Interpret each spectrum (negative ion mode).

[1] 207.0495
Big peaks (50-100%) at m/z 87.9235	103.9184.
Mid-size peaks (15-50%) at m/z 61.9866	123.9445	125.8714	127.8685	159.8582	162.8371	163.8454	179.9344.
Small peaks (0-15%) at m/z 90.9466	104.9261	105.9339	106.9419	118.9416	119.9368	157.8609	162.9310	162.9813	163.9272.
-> Likely inorganic or metal-containing ion. The spectrum may be mixed. tR 419 s. Collision energy 30.

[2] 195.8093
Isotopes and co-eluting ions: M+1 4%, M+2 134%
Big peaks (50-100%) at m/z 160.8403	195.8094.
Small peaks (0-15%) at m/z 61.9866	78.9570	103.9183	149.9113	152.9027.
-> Likely inorganic or metal-containing ion. tR 423 s. Collision energy 30.

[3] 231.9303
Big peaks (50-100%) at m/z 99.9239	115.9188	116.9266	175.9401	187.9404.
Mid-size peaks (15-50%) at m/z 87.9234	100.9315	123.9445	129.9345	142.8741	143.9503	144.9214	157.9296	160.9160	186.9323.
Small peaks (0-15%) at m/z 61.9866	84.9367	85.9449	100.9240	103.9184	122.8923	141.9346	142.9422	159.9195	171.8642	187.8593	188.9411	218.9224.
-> Likely inorganic or metal-containing ion. tR 424 s. Collision energy 30.

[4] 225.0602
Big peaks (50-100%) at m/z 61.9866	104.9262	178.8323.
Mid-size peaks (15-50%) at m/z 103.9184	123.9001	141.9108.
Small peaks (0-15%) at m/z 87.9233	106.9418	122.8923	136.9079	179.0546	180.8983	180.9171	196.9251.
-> Likely inorganic or metal-containing ion. The spectrum may be mixed. tR 424 s. Collision energy 30.

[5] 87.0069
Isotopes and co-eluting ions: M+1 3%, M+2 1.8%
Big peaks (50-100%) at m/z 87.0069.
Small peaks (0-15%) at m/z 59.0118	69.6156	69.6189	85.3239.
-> Likely inorganic or metal-containing ion. This scan alone may not settle the call. tR 424 s. Collision energy 30.

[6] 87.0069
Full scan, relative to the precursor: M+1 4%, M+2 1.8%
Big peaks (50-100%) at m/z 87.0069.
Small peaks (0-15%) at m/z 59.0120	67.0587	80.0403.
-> Likely inorganic or metal-containing ion. This scan alone may not settle the call. tR 431 s. Collision energy 30.

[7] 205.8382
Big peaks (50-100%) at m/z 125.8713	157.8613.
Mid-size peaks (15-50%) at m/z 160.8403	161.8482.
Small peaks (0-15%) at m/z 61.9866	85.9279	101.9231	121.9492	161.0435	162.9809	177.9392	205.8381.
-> Likely inorganic or metal-containing ion. tR 431 s. Collision energy 30.

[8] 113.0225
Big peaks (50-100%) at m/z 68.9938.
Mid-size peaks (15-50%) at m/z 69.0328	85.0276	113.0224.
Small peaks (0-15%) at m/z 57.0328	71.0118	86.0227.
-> Losses from the precursor: CO2 to 69.0328. The spectrum may be mixed. tR 436 s. Collision energy 30.

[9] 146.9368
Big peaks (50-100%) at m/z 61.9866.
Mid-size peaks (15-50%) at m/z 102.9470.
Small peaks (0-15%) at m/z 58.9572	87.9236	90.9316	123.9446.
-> Likely inorganic or metal-containing ion. The spectrum may be mixed. tR 438 s. Collision energy 30.

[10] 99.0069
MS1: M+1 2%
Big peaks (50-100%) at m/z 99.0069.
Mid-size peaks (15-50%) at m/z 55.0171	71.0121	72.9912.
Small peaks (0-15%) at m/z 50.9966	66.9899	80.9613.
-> Losses from the precursor: CO to 71.0121, CO2 to 55.0171. tR 439 s. Collision energy 30.

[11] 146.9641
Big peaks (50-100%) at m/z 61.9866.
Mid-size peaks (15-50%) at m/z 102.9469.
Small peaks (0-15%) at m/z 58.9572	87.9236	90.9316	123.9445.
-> Likely inorganic or metal-containing ion. This scan alone may not settle the call. The spectrum may be mixed. tR 440 s. Collision energy 30.

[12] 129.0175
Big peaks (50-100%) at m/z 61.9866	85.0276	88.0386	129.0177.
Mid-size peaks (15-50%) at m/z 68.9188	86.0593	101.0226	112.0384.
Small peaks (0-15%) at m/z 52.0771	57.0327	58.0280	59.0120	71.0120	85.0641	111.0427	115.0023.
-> Losses from the precursor: CO to 101.0226, CO2 to 85.0276. The spectrum may be mixed. tR 440 s. Collision energy 30.

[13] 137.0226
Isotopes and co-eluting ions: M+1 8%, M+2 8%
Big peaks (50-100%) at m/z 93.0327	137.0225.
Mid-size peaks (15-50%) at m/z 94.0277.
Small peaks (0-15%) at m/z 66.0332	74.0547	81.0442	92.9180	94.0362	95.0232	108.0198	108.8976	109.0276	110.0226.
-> Losses from the precursor: CO to 109.0276, CO2 to 93.0327. tR 440 s. Collision energy 30.

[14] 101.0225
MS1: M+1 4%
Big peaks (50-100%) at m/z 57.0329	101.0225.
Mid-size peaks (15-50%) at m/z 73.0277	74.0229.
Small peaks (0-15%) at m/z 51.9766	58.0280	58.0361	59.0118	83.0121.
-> Losses from the precursor: CO to 73.0277, C2H2O to 59.0118, CO2 to 57.0329. tR 441 s. Collision energy 30.

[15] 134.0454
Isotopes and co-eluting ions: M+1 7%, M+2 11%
Big peaks (50-100%) at m/z 134.0453 [C4H8NO4- precursor].
Mid-size peaks (15-50%) at m/z 107.0344 [C3H7O4-].
Small peaks (0-15%) at m/z 92.0236.
-> The ion is C4H8NO4-. This scan alone may not settle the call. tR 441 s. Collision energy 30.

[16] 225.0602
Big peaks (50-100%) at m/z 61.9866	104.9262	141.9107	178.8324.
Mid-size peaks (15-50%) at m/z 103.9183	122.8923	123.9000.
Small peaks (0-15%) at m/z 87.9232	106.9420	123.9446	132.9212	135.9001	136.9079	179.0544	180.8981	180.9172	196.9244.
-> Likely inorganic or metal-containing ion. The spectrum may be mixed. tR 444 s. Collision energy 30.

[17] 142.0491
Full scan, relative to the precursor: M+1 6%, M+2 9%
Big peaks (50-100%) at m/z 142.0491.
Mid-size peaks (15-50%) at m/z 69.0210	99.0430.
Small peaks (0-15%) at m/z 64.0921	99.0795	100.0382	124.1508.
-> Losses from the precursor: C2H2O to 100.0382, HNCO to 99.0430. tR 445 s. Collision energy 30.

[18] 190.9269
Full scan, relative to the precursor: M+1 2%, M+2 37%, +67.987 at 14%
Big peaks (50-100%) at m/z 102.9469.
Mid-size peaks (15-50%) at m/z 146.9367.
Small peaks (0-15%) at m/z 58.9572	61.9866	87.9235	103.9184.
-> Likely inorganic or metal-containing ion. tR 446 s. Collision energy 30.

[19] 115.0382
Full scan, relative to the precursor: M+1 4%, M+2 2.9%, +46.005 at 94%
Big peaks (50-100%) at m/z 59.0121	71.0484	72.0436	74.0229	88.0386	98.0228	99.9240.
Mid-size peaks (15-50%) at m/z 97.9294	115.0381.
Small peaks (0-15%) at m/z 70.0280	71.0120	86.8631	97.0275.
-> Losses from the precursor: H2O to 97.0275, CO2 to 71.0484. tR 454 s. Collision energy 30.

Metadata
Organism or sample type: Homo sapiens
Preparation in this study: Cell extracts dried and redissolved in 50% acetonitrile; UPLC HSS T3 column, water/acetonitrile with 0.1% formic acid gradient; Q-Exactive Plus, positive and negative ESI separately, m/z 70-1050.
Sample: strain: RKO; treatment: nicotinamide 10 mM for 6 h, then pyruvate deprivation; time: 72 h pyruvate deprivation; material: colorectal cancer cells; genotype: wild type (negative control shRNA); method: negative mode, HSS T3 reversed phase
Study: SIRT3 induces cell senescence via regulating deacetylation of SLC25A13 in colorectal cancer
